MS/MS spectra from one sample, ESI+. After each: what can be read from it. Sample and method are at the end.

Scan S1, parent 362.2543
105.035 16
110.073 16
163.075 100 C10H11O2+ loss of C8H25NO4
164.076 12
204.086 18 C8H14NO5+ loss of C10H22O
210.140 18
277.295 18
280.988 19
360.244 17
ID: Ion C18H36NO6+, likely [M+H]+ of C18H35NO6; structure open. A better scan would help confirm this. Retention 149 s.

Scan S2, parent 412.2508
101.060 8 C5H9O2+
105.033 22 C7H5O+
119.085 21 C9H11+
177.091 100 C11H13O2+
178.095 36
201.112 15 C10H17O4+
273.170 23
336.167 6
377.195 18
377.282 6
ID: Tentative composition C25H34NO4+. Retention 315 s.

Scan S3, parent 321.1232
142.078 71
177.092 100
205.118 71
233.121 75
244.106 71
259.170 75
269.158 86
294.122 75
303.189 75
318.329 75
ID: Tentatively N-[(5-methyl-2-furanyl)methylideneamino]-2-phenoxybenzamide, Cc1ccc(C=NNC(=O)c2ccccc2Oc2ccccc2)o1 (C19H16N2O3, [M+H]+). Retention 316 s.

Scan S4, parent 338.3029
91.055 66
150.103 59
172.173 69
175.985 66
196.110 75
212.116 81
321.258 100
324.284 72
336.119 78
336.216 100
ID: Tentative composition C19H41NNaO2+. Another ion of the same compound would help confirm this. Retention 333 s.

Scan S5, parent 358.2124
105.032 10 C7H5O+
123.116 11 C9H15+
135.081 12 C9H11O+
161.096 27 C11H13O+ loss of C9H15N3O2
163.075 53 C10H11O2+ loss of C10H17N3O
164.075 21
191.107 100 C12H15O2+ loss of C8H13N3O
192.110 16
281.151 18 C19H21O2+ loss of CH7N3O
356.287 11
ID: Tentative composition C20H28N3O3+. Retention 340 s.

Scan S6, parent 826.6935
227.128 67 C12H19O4+
245.143 47
248.184 53 C12H26NO4+
255.229 47 C16H31O2+
313.271 45 C19H37O3+
324.362 55 C22H46N+
380.262 100
484.381 40 C31H50NO3+
501.380 44
824.655 37
ID: Tentative composition C52H92NO6+. Retention 381 s.

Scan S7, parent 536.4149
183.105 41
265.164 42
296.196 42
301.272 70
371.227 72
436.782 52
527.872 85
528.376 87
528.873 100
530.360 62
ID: Tentative composition C28H58NO8+. Another ion of the same compound would help confirm this. Retention 397 s.

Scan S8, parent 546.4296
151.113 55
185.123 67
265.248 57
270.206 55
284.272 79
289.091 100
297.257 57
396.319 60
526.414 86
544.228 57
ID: Tentative composition C30H60NO7+. A better scan would help confirm this. Retention 440 s.

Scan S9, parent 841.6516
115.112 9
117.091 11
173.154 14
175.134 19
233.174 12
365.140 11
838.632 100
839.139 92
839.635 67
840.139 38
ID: Tentative composition C52H89O8+. Retention 583 s.

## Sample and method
Species: Homo sapiens
Instrument: maXis
Study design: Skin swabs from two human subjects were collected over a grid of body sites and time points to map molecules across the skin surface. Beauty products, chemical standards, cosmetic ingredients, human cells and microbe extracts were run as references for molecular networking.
Material: skin swab
Title: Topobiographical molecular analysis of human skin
